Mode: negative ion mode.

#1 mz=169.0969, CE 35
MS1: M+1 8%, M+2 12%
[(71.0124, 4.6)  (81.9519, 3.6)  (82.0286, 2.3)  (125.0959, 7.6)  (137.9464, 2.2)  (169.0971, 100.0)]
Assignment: Ion formula probably C8H13N2O2-. This spectrum alone may not be enough to confirm it. It comes off at 23.3 min.

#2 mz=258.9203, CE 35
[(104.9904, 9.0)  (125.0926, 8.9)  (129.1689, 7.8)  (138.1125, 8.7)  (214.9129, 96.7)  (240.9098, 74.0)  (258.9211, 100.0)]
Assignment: Likely inorganic or metal-containing ion. Confidence 0.65. It comes off at 23.4 min.

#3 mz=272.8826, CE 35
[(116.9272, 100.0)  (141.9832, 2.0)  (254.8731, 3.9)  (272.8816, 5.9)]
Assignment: Likely inorganic or metal-containing ion. Confidence 0.65. It comes off at 23.4 min.

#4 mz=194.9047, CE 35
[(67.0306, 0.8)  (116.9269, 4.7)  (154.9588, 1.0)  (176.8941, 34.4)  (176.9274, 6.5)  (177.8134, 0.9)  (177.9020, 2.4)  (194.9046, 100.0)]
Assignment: Likely inorganic or metal-containing ion. Confidence 0.80. It comes off at 23.5 min.

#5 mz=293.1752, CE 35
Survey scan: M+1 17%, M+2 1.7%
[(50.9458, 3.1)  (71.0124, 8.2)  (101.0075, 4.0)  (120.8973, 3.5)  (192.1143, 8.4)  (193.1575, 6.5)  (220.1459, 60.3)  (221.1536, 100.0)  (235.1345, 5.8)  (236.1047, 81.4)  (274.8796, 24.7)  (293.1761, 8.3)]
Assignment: Ion formula probably C17H25O4-. This spectrum alone may not be enough to confirm it. It comes off at 23.5 min.

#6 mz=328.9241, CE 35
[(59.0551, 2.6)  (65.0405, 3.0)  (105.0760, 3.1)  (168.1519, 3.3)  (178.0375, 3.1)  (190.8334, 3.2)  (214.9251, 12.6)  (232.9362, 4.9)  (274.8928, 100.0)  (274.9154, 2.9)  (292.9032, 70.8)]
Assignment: Likely inorganic or metal-containing ion. Confidence 0.80. It comes off at 23.6 min.

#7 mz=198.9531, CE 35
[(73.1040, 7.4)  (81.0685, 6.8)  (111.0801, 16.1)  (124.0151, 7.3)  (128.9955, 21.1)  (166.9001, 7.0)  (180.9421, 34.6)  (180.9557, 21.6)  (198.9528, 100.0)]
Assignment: Likely inorganic or metal-containing ion. Confidence 0.80. It comes off at 23.6 min.

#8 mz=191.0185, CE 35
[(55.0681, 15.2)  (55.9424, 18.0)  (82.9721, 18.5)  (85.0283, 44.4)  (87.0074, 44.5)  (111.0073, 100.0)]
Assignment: Ion formula C6H7O7-; adduct and structure open. This scan alone may not settle the call. The spectrum may be mixed. It comes off at 23.7 min.

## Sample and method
Organism or sample type: Mus musculus
Instrument: Thermo Q Exactive Orbitrap
Preparation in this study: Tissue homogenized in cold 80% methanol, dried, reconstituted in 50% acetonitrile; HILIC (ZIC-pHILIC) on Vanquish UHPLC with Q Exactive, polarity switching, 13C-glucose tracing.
Study design: Atlas of fetal mouse metabolism during mid-to-late gestation in normal and diabetic (Akita) pregnancy using 13C-glucose infusion. Fetal tissues were harvested at several embryonic days and infusion time points. This dataset covers placenta samples from wild type and Akita dams.
Sample metadata: method: HILIC, polarity switching, 13C-glucose tracing; genotype: wild type; material: placenta; chromatography: HILIC; SeQuant ZIC-HILIC (150 x 2.1mm,5um)
Project: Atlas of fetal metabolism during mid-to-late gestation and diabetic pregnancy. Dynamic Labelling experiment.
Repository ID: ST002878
